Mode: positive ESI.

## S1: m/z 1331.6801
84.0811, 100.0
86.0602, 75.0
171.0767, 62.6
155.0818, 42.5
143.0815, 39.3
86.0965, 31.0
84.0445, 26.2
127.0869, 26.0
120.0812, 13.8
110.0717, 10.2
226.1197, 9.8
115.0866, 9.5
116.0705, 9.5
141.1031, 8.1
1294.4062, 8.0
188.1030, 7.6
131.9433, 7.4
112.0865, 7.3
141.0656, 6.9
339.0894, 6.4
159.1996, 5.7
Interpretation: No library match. Formula: undetermined. By mass alone: 171.0767 C7H11N2O3+, 86.0602 C4H8NO+, 84.0811 C5H10N+. Possible markers: 84.0811 (lysine or pipecolate immonium). tR 479 s.

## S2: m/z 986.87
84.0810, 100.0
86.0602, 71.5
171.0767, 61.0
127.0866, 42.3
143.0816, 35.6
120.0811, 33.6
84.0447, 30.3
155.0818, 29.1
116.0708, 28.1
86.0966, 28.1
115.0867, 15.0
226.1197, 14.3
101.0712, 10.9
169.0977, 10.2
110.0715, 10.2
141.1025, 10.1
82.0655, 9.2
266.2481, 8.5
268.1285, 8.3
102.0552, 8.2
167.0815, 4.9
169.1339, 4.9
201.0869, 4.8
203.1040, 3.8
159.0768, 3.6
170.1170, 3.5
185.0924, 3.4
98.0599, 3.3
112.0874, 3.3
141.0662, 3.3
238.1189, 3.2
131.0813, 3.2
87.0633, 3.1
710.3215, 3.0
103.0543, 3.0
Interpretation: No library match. Formula: undetermined. By mass alone: 171.0767 C7H11N2O3+, 86.0602 C4H8NO+, 84.0810 C5H10N+. Possible markers: 84.0810 (lysine or pipecolate immonium). tR 472 s.

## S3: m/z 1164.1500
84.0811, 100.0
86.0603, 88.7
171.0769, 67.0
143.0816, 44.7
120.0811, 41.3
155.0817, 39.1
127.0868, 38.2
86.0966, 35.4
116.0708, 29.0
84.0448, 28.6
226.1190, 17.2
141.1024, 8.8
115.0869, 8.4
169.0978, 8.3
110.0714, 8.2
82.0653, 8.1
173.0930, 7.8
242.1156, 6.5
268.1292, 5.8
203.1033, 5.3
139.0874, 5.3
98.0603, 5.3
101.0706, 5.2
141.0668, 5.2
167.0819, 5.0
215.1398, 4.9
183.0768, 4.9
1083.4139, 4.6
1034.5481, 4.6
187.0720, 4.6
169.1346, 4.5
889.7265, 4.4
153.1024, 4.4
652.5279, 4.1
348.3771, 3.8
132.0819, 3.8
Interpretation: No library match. Formula: undetermined. By mass alone: 171.0769 C7H11N2O3+, 86.0603 C4H8NO+, 84.0811 C5H10N+. Possible markers: 84.0811 (lysine or pipecolate immonium). tR 471 s.

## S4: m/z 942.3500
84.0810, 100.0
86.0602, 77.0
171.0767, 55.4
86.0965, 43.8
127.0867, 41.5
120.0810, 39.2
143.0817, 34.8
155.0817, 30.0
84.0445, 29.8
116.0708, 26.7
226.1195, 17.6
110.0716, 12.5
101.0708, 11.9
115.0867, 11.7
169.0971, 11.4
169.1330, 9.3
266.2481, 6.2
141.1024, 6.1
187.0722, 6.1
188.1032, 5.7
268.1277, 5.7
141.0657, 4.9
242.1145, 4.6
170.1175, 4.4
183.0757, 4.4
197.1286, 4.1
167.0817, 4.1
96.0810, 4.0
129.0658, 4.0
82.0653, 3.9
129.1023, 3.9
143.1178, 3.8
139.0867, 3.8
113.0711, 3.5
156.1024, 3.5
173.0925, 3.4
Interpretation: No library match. Formula: undetermined. By mass alone: 171.0767 C7H11N2O3+, 86.0602 C4H8NO+, 84.0810 C5H10N+. Possible markers: 84.0810 (lysine or pipecolate immonium). tR 468 s.

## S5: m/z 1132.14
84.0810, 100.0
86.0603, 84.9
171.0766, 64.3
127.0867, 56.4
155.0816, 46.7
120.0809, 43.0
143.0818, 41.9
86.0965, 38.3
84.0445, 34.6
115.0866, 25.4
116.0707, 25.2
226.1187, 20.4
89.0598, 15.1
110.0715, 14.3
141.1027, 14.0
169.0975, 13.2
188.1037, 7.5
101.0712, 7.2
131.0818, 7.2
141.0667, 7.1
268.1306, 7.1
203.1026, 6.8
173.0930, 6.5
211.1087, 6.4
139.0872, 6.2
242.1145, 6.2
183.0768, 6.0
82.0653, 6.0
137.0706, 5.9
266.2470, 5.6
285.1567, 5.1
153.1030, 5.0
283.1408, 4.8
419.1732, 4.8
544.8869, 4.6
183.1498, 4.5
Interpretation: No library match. Formula: undetermined. By mass alone: 171.0766 C7H11N2O3+, 86.0603 C4H8NO+, 84.0810 C5H10N+. Possible markers: 84.0810 (lysine or pipecolate immonium). tR 473 s.

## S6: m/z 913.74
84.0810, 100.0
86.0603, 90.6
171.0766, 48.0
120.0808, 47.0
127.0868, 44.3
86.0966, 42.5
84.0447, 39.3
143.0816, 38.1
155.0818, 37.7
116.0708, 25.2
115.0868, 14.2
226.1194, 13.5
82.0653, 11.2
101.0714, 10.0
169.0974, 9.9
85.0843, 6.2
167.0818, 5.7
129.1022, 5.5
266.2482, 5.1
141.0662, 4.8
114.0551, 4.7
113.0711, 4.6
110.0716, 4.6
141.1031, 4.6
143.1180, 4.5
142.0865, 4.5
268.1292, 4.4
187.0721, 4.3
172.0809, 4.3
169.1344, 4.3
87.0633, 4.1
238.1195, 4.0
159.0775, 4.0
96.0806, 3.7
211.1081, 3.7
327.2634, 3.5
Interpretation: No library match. Formula: undetermined. By mass alone: 171.0766 C7H11N2O3+, 86.0603 C4H8NO+, 84.0810 C5H10N+. Possible markers: 84.0810 (lysine or pipecolate immonium). tR 475 s.

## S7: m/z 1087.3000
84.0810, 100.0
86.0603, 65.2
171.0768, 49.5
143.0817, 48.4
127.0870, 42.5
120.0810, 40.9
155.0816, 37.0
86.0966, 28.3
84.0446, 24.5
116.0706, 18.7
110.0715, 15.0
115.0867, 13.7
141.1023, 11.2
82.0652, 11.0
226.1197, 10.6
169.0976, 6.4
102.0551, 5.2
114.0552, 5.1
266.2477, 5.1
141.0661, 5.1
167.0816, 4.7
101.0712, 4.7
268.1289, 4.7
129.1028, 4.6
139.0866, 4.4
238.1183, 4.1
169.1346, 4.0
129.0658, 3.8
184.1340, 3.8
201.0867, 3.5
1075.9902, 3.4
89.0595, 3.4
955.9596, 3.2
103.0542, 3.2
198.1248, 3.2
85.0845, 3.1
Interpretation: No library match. Formula: undetermined. By mass alone: 171.0768 C7H11N2O3+, 86.0603 C4H8NO+, 84.0810 C5H10N+. Possible markers: 84.0810 (lysine or pipecolate immonium). tR 476 s.

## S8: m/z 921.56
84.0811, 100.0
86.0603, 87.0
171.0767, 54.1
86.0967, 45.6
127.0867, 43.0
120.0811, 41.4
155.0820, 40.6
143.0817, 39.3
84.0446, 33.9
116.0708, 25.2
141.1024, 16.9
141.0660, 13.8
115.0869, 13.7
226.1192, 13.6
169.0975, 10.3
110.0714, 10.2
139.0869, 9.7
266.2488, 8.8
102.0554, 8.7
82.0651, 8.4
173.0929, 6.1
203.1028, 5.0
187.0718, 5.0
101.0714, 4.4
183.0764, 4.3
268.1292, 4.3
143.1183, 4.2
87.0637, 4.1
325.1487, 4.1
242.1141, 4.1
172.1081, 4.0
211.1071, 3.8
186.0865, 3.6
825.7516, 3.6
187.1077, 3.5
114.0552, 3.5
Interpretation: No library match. Formula: undetermined. By mass alone: 171.0767 C7H11N2O3+, 86.0603 C4H8NO+, 84.0811 C5H10N+. Possible markers: 84.0811 (lysine or pipecolate immonium). tR 472 s.

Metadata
Source given for the study: environmental samples
Instrument: Q Exactive
Study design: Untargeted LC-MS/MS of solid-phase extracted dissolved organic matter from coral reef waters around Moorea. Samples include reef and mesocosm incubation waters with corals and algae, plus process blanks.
Sample: material: reef seawater dissolved organic matter (PPL extract); setting: coral reef, Moorea; extract: solid-phase extraction (PPL)
Project: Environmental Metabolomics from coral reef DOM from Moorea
